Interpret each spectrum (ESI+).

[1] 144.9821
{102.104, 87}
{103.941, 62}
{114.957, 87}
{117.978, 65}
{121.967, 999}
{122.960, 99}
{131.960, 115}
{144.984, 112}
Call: Reads as inorganic or metal-containing ion. Estimated probability 0.80. Elutes at 462 s.

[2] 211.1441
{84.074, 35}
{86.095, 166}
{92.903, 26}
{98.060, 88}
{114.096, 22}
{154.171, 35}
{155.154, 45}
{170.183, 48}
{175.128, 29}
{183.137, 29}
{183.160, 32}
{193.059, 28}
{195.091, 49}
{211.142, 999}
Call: Likely formula C11H18N2O2 ([M+H]+, ion C11H19N2O2+). Elutes at 501 s.

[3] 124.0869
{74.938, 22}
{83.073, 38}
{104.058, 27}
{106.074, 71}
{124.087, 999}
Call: Ion formula C6H10N3+; adduct and structure open. This scan alone may not settle the call. Elutes at 438 s.

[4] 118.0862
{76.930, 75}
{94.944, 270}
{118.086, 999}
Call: Best ion formula, uncertain: C5H12NO2+. Elutes at 441 s.

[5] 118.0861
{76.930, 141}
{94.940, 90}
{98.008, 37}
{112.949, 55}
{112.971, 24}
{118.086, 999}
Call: Ion formula C5H12NO2+; adduct and structure open. This scan alone may not settle the call. Elutes at 392 s.

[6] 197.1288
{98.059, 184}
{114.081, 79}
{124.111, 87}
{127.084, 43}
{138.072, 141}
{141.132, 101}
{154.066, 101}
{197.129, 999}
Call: Best ion formula, uncertain: C10H17N2O2+. Elutes at 483 s.

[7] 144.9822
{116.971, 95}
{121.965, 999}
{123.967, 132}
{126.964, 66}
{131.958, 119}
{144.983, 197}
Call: Reads as inorganic or metal-containing ion. Estimated probability 0.80. Elutes at 468 s.

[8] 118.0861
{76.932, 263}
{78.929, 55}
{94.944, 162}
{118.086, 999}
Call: Ion formula C5H12NO2+; adduct and structure open. This scan alone may not settle the call. Elutes at 450 s.

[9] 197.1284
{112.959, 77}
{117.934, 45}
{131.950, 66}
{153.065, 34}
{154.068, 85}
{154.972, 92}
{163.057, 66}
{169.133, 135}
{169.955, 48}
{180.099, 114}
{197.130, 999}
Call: Likely formula C10H16N2O2 ([M+H]+, ion C10H17N2O2+). Elutes at 451 s.

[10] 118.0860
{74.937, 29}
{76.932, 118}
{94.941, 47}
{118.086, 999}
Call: Best ion formula, uncertain: C5H12NO2+. Elutes at 451 s.

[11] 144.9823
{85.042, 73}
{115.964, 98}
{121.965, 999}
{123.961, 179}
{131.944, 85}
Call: Best ion formula, uncertain: C5H2N2NaS+. This scan alone may not settle the call. Much of the strong signal is not assigned to this ion. Elutes at 464 s.

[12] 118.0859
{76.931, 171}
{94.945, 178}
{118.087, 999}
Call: Ion formula C5H12NO2+; adduct and structure open. This scan alone may not settle the call. Elutes at 454 s.

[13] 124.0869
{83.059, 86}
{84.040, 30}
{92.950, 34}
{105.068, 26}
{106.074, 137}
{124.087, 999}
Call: Best ion formula, uncertain: C6H10N3+. Elutes at 443 s.

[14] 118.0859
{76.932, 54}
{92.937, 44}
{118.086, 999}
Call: Ion formula C5H12NO2+; adduct and structure open. This scan alone may not settle the call. Elutes at 455 s.

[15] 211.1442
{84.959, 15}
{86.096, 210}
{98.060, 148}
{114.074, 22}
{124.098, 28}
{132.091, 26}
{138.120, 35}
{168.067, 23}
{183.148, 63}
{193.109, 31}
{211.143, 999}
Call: Likely formula C11H18N2O2 ([M+H]+, ion C11H19N2O2+). Estimated probability 0.84. Elutes at 405 s.
Possible structures for C11H18N2O2 [M+H]+ (probability): 25% Cyclo(proline-leucine), CC(C)CC1NC(=O)C2CCCN2C1=O; 75% not listed
Annotated peaks: 86.096 C5H12N+; 98.060 C5H8NO+; 183.148 C10H19N2O+ (loss of CO); 211.143 C11H19N2O2+ precursor

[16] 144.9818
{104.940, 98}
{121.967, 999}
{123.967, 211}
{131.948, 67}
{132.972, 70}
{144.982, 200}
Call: Best ion formula, uncertain: C2H7ClO3P+. Much of the strong signal is not assigned to this ion. Elutes at 467 s.

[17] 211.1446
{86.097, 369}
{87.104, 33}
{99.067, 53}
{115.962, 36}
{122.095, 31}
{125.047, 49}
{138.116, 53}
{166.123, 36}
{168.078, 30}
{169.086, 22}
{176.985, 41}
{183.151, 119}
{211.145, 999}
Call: Likely formula C11H18N2O2 ([M+H]+, ion C11H19N2O2+). Estimated probability 0.79. Elutes at 469 s.
Annotated peaks: 86.097 C5H12N+; 122.095 C8H12N+ (loss of C3H7NO2); 166.123 C10H16NO+ (loss of CH3NO); 211.145 C11H19N2O2+ precursor

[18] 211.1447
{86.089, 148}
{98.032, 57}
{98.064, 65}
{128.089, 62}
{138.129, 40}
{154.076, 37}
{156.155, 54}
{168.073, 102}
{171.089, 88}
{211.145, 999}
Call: Ion formula C11H19N2O2+; adduct and structure open. This scan alone may not settle the call. Elutes at 439 s.

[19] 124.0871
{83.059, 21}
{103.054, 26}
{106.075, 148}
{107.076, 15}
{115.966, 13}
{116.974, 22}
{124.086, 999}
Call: Ion formula C6H10N3+; adduct and structure open. This scan alone may not settle the call. Elutes at 448 s.

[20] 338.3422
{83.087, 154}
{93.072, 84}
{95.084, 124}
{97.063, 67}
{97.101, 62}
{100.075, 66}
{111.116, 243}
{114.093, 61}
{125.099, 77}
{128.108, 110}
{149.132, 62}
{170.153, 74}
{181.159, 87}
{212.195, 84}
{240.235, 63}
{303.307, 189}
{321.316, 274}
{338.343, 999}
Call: Likely the lipid FA 22:1 amide (C22H43NO, [M+H]+). Estimated probability 0.75. Elutes at 472 s.
Annotated peaks: 95.084 C7H11+; 97.063 C6H9O+; 97.101 C7H13+; 100.075 C5H10NO+; 111.116 C8H15+; 128.108 C7H14NO+; 149.132 C11H17+; 170.153 C10H20NO+; 181.159 C12H21O+; 303.307 C22H39+ (loss of H2O + NH3); 321.316 C22H41O+ (loss of NH3); 338.343 C22H44NO+ precursor

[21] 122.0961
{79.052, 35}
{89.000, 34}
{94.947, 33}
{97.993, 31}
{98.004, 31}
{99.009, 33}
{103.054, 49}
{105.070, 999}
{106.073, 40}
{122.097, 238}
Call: Ion formula C8H12N+; adduct and structure open. Class: Benzene and substituted derivatives. This scan alone may not settle the call. Estimated probability 0.98. Elutes at 415 s.
Annotated peaks: 105.070 C8H9+ (loss of NH3); 122.097 C8H12N+ precursor

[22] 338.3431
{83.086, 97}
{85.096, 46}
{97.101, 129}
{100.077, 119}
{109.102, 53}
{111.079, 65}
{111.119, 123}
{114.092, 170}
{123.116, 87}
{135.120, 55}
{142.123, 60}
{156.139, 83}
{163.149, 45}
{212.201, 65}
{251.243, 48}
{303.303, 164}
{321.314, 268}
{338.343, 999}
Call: A weak lead: FA 22:1 amide, C22H43NO, [M+H]+. Estimated probability 0.51. Elutes at 471 s.
Annotated peaks: 83.086 C6H11+; 97.101 C7H13+; 100.077 C5H10NO+; 109.102 C8H13+; 111.079 C7H11O+; 114.092 C6H12NO+; 123.116 C9H15+; 142.123 C8H16NO+; 156.139 C9H18NO+; 163.149 C12H19+; 212.201 C13H26NO+; 303.303 C22H39+ (loss of H2O + NH3); 321.314 C22H41O+ (loss of NH3); 338.343 C22H44NO+ precursor

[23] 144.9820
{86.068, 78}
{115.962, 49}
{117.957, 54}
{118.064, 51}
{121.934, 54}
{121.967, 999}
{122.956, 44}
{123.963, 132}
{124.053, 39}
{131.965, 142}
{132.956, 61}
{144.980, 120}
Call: Reads as inorganic or metal-containing ion. Estimated probability 0.80. Elutes at 496 s.

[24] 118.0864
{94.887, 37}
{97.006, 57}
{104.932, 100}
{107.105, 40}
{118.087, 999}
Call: Best ion formula, uncertain: C5H12NO2+. Elutes at 453 s.

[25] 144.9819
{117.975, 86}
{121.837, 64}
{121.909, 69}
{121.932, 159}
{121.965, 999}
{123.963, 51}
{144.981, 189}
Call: Reads as inorganic or metal-containing ion. Estimated probability 0.80. Elutes at 459 s.

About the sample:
Species named by the depositors: Escherichia coli
MS platform: maXis 4G
Preparation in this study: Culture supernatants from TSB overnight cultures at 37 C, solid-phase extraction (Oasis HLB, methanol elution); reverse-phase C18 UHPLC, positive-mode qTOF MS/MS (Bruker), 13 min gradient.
Extract: solid-phase extraction, methanol eluate
Material: culture supernatant
Medium: tryptic soy broth
Study: AMG Bloom Attack
Tags: bacteria, cultures, bloom
